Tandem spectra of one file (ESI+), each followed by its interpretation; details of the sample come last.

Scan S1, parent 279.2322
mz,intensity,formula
173.1326,9,
159.1164,8,
149.1335,12,C11H17+
147.1169,7,C11H15+
145.1021,11,C11H13+
137.1323,9,C10H17+
135.1169,15,C10H15+
133.1005,8,C10H13+
131.0864,21,C10H11+
123.1163,14,C9H15+
121.1011,15,C9H13+
119.0852,10,C9H11+
109.1010,31,C8H13+
107.0862,17,C8H11+
105.0691,8,C8H9+
96.0895,8,
95.0856,100,C7H11+
93.0701,23,C7H9+
91.0537,9,C7H7+
81.0702,76,C6H9+
79.0549,14,C6H7+
67.0552,26,C5H7+
Probably FA 18:3, C18H30O2, as [M+H]+. Eluted at 425 s.

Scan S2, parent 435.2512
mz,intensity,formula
338.2768,29,
337.2735,100,C21H37O3+
264.2376,7,
263.2381,33,C18H31O+
245.2276,12,C18H29+
173.0222,17,
161.1339,6,
155.0112,62,C3H8O5P+
149.1339,6,
147.1177,10,C11H15+
137.1307,7,
135.1145,7,
133.1002,8,
123.1158,8,
121.0998,10,
119.0857,6,C9H11+
109.1006,14,C8H13+
105.0684,7,
98.9844,47,H4O4P+
95.0856,18,C7H11+
93.0698,6,C7H9+
81.0709,10,C6H9+
A weak lead: LPA 18:2, C21H39O7P, [M+H]+. Eluted at 431 s.

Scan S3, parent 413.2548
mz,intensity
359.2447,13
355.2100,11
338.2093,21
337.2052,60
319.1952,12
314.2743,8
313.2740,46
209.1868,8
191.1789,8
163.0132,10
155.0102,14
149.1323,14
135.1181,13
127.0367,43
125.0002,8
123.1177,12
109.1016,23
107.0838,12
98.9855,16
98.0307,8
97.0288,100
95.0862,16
Fragments with one fitting formula: 149.1323 C11H17+, 109.1016 C8H13+, 97.0288 C5H5O2+, 95.0862 C7H11+. No formula scored well. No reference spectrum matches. Eluted at 450 s.

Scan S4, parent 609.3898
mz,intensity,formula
440.2451,1,
423.2184,3,
339.1586,1,
275.1145,1,
274.1151,17,
273.1121,100,C16H17O4+
272.0995,6,
271.0967,32,C16H15O4+
260.0995,4,
259.0960,22,C15H15O4+
241.0867,6,C15H13O3+
180.1382,2,
168.1403,1,
151.1122,2,
133.1006,2,
[M+H]+ of C36H52N2O6; best candidate, uncertain: COc1cc(CNC(=O)CCCCC=CC(C)C)cc(-c2cc(CNC(=O)CCCCC=CC(C)C)cc(OC)c2O)c1O. Eluted at 460 s.
Ranked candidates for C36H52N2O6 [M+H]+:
COc1cc(CNC(=O)CCCCC=CC(C)C)cc(-c2cc(CNC(=O)CCCCC=CC(C)C)cc(OC)c2O)c1O, p=54%
COc1c(O)ccc(CNC(=O)CCCCC=CC(C)C)c1-c1c(CNC(=O)CCCCC=CC(C)C)ccc(O)c1OC, p=6%
COc1cc(CNC(=O)CCCCC=CC(C)C)cc(-c2c(CNC(=O)CCCCC=CC(C)C)ccc(O)c2OC)c1O, p=6%
COc1cc(CNC(=O)CCCCC=CC(C)C)ccc1Oc1cc(CNC(=O)CCCCC=CC(C)C)cc(OC)c1O, p=5%
other, p=29%

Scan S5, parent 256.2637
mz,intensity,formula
256.2635,100,C16H34NO+ precursor
254.2452,1,
214.2199,1,
187.1894,2,
186.1844,16,C11H24NO+
173.1720,8,
172.1698,83,C10H22NO+
172.1109,1,
158.1517,2,
135.1161,1,
130.1217,4,
116.1067,5,C6H14NO+
114.0919,1,
102.1292,1,
102.0928,7,
88.0753,7,C4H10NO+
88.0601,1,
69.0692,1,
Ion formula probably C16H34NO+. Possibly formed in the source. Eluted at 468 s.

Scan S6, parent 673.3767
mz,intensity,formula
673.3765,100,C32H58NaO13+ precursor
545.3057,1,
511.3245,1,
485.2379,1,
443.2311,2,
428.2747,1,
427.2657,7,C21H40NaO7+
425.2271,1,
411.2633,3,
410.2609,14,
409.2560,50,C21H38NaO6+
406.2470,2,
345.1736,2,
317.1981,1,
288.1170,2,
287.1119,17,C13H19O7+
233.0684,1,
225.2198,1,
184.0763,1,
167.0336,1,
145.0495,1,
127.0383,1,
Likely formula C32H58O13 ([M+Na]+, ion C32H58NaO13+). Eluted at 470 s.

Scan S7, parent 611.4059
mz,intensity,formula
443.2630,1,
442.2601,5,C26H36NO5+
423.2188,2,
275.1179,2,
274.1155,18,
273.1121,100,C16H17O4+
272.0999,17,
271.0966,95,C16H15O4+
260.1004,7,
259.0966,42,C15H15O4+
242.0870,1,
241.0861,6,C15H13O3+
180.1387,1,
151.1122,1,
133.1005,1,
Likely 6'',7''-dihydro-5',5'''-dicapsaicin, COc1cc(CNC(=O)CCCCC=CC(C)C)cc(-c2cc(CNC(=O)CCCCCCC(C)C)cc(OC)c2O)c1O (C36H54N2O6, [M+H]+). Likely class: Benzene and substituted derivatives. Eluted at 473 s.
Ranked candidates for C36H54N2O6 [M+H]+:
6'',7''-dihydro-5',5'''-dicapsaicin, COc1cc(CNC(=O)CCCCC=CC(C)C)cc(-c2cc(CNC(=O)CCCCCCC(C)C)cc(OC)c2O)c1O, p=72%
other, p=28%

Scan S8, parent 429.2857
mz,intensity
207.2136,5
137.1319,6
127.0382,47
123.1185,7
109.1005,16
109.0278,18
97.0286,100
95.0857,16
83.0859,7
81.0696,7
Fragments with one fitting formula: 137.1319 C10H17+, 97.0286 C5H5O2+, 95.0857 C7H11+, 83.0859 C6H11+, 81.0696 C6H9+. Ranked ion formulas (unconfirmed): C24H37N4O3+ (score 0.16, explains 79%). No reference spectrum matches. Eluted at 474 s.

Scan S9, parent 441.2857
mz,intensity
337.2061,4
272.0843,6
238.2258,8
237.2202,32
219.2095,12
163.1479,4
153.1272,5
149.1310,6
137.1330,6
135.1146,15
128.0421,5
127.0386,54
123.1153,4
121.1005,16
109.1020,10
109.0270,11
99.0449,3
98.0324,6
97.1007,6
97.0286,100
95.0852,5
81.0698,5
Fragments with one fitting formula: 153.1272 C10H17O+, 137.1330 C10H17+, 97.1007 C7H13+, 97.0286 C5H5O2+, 95.0852 C7H11+. No formula scored well. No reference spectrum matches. Eluted at 483 s.

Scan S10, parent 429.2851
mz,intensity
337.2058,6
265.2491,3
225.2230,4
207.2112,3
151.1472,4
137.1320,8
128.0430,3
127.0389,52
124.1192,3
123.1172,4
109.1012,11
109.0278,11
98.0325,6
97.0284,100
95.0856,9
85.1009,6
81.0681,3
Fragments with one fitting formula: 137.1320 C10H17+, 127.0389 C6H7O3+, 109.1012 C8H13+, 97.0284 C5H5O2+, 95.0856 C7H11+, 85.1009 C6H13+. No formula scored well. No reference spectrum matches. Eluted at 489 s.

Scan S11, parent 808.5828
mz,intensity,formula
808.5817,41,C44H84NNaO8P+ precursor
751.5233,3,
750.5105,12,
749.5087,23,C41H75NaO8P+
629.5484,3,
627.5228,4,
626.5198,13,
625.5175,25,
625.4308,1,
604.5369,5,
603.5337,12,
502.3356,2,
465.2395,1,
456.2404,2,
455.2376,10,
335.2566,4,
185.0795,3,
184.0733,100,
164.9944,2,
146.9814,28,C2H5NaO4P+
125.0014,3,
86.0965,2,
Ion formula probably C44H84NNaO8P+. This ion alone may not settle the call. Eluted at 518 s.

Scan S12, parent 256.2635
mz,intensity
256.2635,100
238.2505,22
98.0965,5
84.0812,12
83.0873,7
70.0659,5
Likely formula C16H33NO ([M+H]+, ion C16H34NO+). Eluted at 551 s.

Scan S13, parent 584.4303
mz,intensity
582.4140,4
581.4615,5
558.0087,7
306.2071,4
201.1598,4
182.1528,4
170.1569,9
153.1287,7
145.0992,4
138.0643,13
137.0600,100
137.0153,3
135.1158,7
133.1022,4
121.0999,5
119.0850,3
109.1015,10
Fragments with one fitting formula: 137.0600 C8H9O2+, 109.1015 C8H13+. No formula scored well. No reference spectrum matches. Eluted at 565 s.

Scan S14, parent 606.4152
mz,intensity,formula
606.4134,55,C38H56NO5+ precursor
604.4014,7,
603.4249,5,
329.1910,6,
328.1852,26,
178.0611,7,
177.0540,100,C10H9O3+
163.1153,6,
151.1091,7,
149.1302,8,
145.0297,10,
Ion formula probably C38H56NO5+. Eluted at 565 s.

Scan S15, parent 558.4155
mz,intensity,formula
556.3987,14,
555.3680,5,
521.3823,7,
337.2753,5,C21H37O3+
313.2763,7,
225.1720,5,
224.1683,5,
168.1389,25,C10H18NO+
165.0893,7,
151.1116,11,C10H15O+
138.0664,11,
137.0598,100,C8H9O2+
133.1007,9,C10H13+
130.0864,10,C6H12NO2+
109.1024,7,
107.0839,5,
97.1026,4,
Likely formula C34H55NO5 ([M+H]+, ion C34H56NO5+). Eluted at 570 s.

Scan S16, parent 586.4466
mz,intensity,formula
583.4221,1,
450.3926,3,
433.3663,2,
415.3538,1,
263.2365,1,
188.1647,4,
182.1512,1,
171.1561,3,
170.1536,19,C10H20NO+
154.1306,1,
153.1277,9,C10H17O+
138.0623,10,
137.0595,100,C8H9O2+
135.1160,3,
122.0364,2,
Likely formula C36H59NO5 ([M+H]+, ion C36H60NO5+). Eluted at 582 s.
Ranked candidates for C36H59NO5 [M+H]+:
CCCCCCC(O)CC=CCCCCCCCC(=O)Oc1ccc(CNC(=O)CCCCC=CC(C)C)cc1OC (in silico), p=14%
other, p=86%

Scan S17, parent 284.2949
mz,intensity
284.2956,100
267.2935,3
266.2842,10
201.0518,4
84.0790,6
Likely formula C18H37NO ([M+H]+, ion C18H38NO+). Eluted at 586 s.

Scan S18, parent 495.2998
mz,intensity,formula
495.2998,100,C29H45NaO3P+ precursor
249.1681,4,
248.1667,25,
204.1405,2,
193.1009,2,C15H13+
192.1016,17,
164.1073,2,
138.0556,3,
121.0980,2,
Likely formula C29H45O3P ([M+Na]+, ion C29H45NaO3P+). This ion alone may not settle the call. Eluted at 589 s.

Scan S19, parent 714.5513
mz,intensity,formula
697.5454,4,
696.5401,8,C40H74NO8+
536.4948,1,
535.4919,8,
534.4875,19,C34H64NO3+
519.4955,2,
518.4913,6,
517.4806,10,
516.4780,24,C34H62NO2+
505.4809,2,
504.4778,6,C33H62NO2+
281.2671,3,
280.2632,14,C18H34NO+
272.2586,6,C16H34NO2+
264.2621,2,
263.2560,21,
262.2529,100,C18H32N+
254.2486,1,
251.2578,2,
250.2529,11,C17H32N+
245.2268,4,C18H29+
233.2265,4,C17H29+
A weak lead: HexCer 34:2;O3, C40H75NO9, [M+H]+. Eluted at 597 s.

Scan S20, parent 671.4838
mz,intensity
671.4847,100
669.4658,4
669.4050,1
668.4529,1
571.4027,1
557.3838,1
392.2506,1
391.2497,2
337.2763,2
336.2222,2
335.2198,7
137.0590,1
Ion formula probably C39H68NaO7+. This scan alone may not settle the call. Eluted at 604 s.

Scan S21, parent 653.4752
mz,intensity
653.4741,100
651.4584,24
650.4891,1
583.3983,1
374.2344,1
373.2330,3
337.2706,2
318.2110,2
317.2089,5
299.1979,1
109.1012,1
Ion formula probably C39H66NaO6+. This scan alone may not settle the call. Eluted at 613 s.

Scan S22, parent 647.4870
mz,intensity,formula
647.4860,100,C37H68NaO7+ precursor
645.5002,4,
645.3604,1,
644.6328,1,
644.4553,1,
547.3956,1,C31H56NaO6+
508.3692,1,
507.3636,1,
392.2446,1,
391.2446,3,C21H36NaO5+
337.2757,1,
336.2219,1,
335.2183,6,C18H32NaO4+
315.1925,1,C18H28NaO3+
314.2767,1,
313.2574,1,
275.1996,1,C18H27O2+
177.0544,1,C10H9O3+
Ion formula probably C37H68NaO7+. Eluted at 622 s.

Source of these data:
Source given for the study: food metagenome
MS platform: maXis
Method: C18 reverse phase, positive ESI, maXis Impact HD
Extract: ethanol-water
Material: food
Title: GFOP - Food - Plate1-26;28
Accession: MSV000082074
